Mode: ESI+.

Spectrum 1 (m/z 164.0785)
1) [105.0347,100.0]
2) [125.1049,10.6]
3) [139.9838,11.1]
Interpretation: Best ion formula, uncertain: C10H11O2+. What was isolated is the M+1 isotope of that ion. It comes off at 3.3 min.

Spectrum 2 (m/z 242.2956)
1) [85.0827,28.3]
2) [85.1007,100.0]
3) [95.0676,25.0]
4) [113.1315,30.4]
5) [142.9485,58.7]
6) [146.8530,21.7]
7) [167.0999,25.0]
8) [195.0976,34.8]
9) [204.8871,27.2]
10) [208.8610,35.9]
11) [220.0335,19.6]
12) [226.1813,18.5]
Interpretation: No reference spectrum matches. No formula scored well. It comes off at 7.2 min.

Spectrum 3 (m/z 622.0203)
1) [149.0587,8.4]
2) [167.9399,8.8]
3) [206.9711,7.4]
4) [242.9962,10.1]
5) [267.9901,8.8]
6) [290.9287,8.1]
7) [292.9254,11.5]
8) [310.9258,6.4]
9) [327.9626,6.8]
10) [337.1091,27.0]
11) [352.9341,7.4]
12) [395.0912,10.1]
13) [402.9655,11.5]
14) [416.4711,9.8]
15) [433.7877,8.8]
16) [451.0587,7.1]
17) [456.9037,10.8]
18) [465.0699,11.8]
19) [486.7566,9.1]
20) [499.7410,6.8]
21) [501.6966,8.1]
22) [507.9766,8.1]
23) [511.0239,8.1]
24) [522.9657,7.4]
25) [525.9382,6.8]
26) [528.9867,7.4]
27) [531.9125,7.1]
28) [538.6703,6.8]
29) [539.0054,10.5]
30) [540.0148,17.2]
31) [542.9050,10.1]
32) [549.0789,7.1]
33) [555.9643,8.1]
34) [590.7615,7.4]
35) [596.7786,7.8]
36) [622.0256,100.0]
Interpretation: Reads as inorganic or metal-containing ion. It comes off at 2.5 min.

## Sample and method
Acquired on: maXis
Run details: run type: blank
Study: Danone fermentation study
Tags: fecal, fermentation, fermented foods
